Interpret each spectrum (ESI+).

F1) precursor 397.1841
- 209.0784:100 "C9H14NaO4+"
- 123.0417:69 "C5H8NaO2+"
- 237.1096:54 "C11H18NaO4+"
- 137.0582:35 "C6H10NaO2+"
- 267.1212:31 "C12H20NaO5+"
- 193.0842:28 "C9H14NaO3+"
- 177.0896:23 "C9H14NaO2+"
- 207.0990:19 "C10H16NaO3+"
- 107.0857:19 "C8H11+"
- 379.3144:18
- 97.0649:18 "C6H9O+"
- 123.0801:17 "C8H11O+"
- 95.0854:16 "C7H11+"
- 119.0857:16 "C9H11+"
Ion C18H30NaO8+, likely [M+Na]+ of C18H30O8; structure open. Confidence 0.85. Elutes at 9.0 min.

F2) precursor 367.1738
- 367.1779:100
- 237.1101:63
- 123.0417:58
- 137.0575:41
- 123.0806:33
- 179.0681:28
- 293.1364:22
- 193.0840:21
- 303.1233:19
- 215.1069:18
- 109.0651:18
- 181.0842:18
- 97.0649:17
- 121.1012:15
Small ions: 123.0806 C8H11O+, 121.1012 C9H13+, 109.0651 C7H9O+, 97.0649 C6H9O+. No confident formula. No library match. Elutes at 9.1 min.

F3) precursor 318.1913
- 269.1387:100 "C14H21O5+ loss of CH7NO"
- 195.1017:91
- 237.1122:76 "C13H17O4+ loss of C2H11NO2"
- 97.0649:44 "C6H9O+"
- 101.0599:36 "C5H9O2+"
- 99.0442:31 "C5H7O2+"
- 95.0856:22 "C7H11+"
- 113.0597:22 "C6H9O2+"
- 169.0865:21 "C9H13O3+"
- 109.0649:18 "C7H9O+"
- 123.0806:18 "C8H11O+"
- 167.1069:17 "C10H15O2+"
- 109.1014:16 "C8H13+"
- 137.0966:16 "C9H13O+"
Ion C15H28NO6+, likely [M+NH4]+ of C15H24O6; structure open. Confidence 0.84. Elutes at 9.0 min.

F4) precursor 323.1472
- 323.1469:100 "precursor"
- 265.1047:22 "C12H18NaO5+ loss of C3H6O"
- 235.1315:15 "C12H20NaO3+ loss of C3H4O3"
- 193.0844:9 "C9H14NaO3+"
- 305.1751:8
- 123.0418:8 "C5H8NaO2+"
- 177.0899:7
- 245.1545:7
- 123.0804:6 "C8H11O+"
- 175.1116:6 "C12H15O+"
- 263.1267:6
- 109.0648:6 "C7H9O+"
- 217.1219:6 "C14H17O2+"
- 95.0854:6 "C7H11+"
Ion C15H24NaO6+, likely [M+Na]+ of C15H24O6; structure open. Confidence 0.86. Elutes at 9.0 min.

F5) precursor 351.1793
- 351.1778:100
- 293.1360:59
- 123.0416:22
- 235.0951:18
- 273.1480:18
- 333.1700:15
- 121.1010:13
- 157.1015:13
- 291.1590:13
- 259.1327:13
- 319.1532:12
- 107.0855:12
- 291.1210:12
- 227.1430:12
Mass differences fit CH4O to 319.1532, C2H4O2 to 291.1590. Small ions: 157.1015 C12H13+, 121.1010 C9H13+, 107.0855 C8H11+. No confident formula. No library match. Elutes at 9.0 min.

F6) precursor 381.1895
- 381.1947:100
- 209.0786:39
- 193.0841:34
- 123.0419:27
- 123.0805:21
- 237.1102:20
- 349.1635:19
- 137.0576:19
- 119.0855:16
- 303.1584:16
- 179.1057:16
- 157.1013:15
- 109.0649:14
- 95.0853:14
Mass differences fit CH4O to 349.1635. Small ions: 157.1013 C12H13+, 123.0805 C8H11O+, 119.0855 C9H11+, 109.0649 C7H9O+, 95.0853 C7H11+. Ranked ion formulas (unconfirmed): C18H30NaO7+ 0.08. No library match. Elutes at 9.0 min.

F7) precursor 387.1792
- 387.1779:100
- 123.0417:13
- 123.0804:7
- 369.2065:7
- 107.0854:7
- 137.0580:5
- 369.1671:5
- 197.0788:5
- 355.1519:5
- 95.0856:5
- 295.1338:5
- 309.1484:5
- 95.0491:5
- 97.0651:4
Small ions: 123.0804 C8H11O+, 107.0854 C8H11+, 97.0651 C6H9O+, 95.0856 C7H11+, 95.0491 C6H7O+. No confident formula. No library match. Elutes at 9.0 min.

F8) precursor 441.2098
- 123.0417:100 "C5H8NaO2+"
- 237.1093:38 "C11H18NaO4+"
- 193.0851:30 "C11H13O3+"
- 251.1257:29 "C12H20NaO4+"
- 137.0579:28 "C6H10NaO2+"
- 311.1461:26 "C14H24NaO6+"
- 181.0838:23 "C8H14NaO3+"
- 197.0784:22 "C8H14NaO4+"
- 123.0803:21 "C8H11O+"
- 179.0687:20 "C8H12NaO3+"
- 97.0649:16 "C6H9O+"
- 223.0943:14 "C10H16NaO4+"
- 111.0442:13 "C6H7O2+"
- 253.1039:13 "C11H18NaO5+"
Ion C20H34NaO9+, likely [M+Na]+ of C20H34O9; structure open. Confidence 0.83. Elutes at 9.0 min.

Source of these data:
Source given for the study: environmental samples
Mass spectrometer: Q Exactive
Study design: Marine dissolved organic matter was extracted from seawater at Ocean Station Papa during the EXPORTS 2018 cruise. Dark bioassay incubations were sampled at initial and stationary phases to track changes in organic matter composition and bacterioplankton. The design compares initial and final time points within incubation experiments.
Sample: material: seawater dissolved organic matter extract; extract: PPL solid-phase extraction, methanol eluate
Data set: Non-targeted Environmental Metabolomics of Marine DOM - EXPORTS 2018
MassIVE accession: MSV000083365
